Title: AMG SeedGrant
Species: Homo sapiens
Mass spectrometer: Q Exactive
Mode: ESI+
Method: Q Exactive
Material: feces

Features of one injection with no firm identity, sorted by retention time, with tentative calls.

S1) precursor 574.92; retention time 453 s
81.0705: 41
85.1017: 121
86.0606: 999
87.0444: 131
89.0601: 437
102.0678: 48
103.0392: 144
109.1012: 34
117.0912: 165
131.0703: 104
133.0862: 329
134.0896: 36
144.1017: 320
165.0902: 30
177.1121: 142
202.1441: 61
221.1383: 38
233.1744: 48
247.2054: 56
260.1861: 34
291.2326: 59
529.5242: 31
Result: By mass alone: 103.0392 C4H7O3+, 89.0601 C4H9O2+, 87.0444 C4H7O2+, 86.0606 C4H8NO+, 85.1017 C6H13+. Possible markers: 89.0601 (polyethylene glycol unit).

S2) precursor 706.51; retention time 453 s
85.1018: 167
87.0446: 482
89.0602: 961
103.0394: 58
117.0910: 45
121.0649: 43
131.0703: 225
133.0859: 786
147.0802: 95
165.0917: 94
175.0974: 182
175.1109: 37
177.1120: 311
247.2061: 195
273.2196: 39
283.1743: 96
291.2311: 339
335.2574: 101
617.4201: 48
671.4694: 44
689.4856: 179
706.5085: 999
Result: By mass alone: 103.0394 C4H7O3+, 89.0602 C4H9O2+, 87.0446 C4H7O2+, 85.1018 C6H13+. Possible markers: 89.0602 (polyethylene glycol unit).

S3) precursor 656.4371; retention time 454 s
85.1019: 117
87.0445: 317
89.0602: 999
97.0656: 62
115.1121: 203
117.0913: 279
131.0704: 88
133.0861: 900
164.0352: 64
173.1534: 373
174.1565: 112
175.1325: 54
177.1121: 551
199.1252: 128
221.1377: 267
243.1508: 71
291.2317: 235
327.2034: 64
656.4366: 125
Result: By mass alone: 97.0656 C6H9O+, 89.0602 C4H9O2+, 87.0445 C4H7O2+, 85.1019 C6H13+. Possible markers: 89.0602 (polyethylene glycol unit).

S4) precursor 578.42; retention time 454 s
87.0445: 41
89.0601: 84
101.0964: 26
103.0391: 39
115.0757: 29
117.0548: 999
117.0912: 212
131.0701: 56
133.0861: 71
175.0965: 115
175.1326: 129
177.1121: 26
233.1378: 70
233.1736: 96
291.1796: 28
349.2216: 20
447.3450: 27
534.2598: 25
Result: By mass alone: 117.0548 C5H9O3+, 89.0601 C4H9O2+.

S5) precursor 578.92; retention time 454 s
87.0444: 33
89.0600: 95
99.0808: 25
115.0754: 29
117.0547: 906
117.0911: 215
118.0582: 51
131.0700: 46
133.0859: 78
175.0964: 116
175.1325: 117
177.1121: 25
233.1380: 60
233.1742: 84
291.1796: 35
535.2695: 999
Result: By mass alone: 117.0547 C5H9O3+, 89.0600 C4H9O2+.

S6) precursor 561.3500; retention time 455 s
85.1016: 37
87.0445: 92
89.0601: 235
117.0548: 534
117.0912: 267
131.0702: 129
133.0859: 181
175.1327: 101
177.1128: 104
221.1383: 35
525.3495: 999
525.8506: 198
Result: By mass alone: 117.0548 C5H9O3+, 89.0601 C4H9O2+, 87.0445 C4H7O2+. Possible markers: 89.0601 (polyethylene glycol unit).

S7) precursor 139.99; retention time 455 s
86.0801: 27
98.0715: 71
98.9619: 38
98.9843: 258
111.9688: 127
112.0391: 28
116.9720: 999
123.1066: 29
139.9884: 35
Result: Likely inorganic or metal-containing ion.

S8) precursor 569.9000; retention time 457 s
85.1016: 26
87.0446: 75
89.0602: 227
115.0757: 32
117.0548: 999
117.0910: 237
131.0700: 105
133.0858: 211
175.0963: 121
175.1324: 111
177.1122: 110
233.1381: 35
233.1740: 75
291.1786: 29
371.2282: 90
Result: By mass alone: 117.0548 C5H9O3+, 89.0602 C4H9O2+, 87.0446 C4H7O2+. Possible markers: 89.0602 (polyethylene glycol unit).
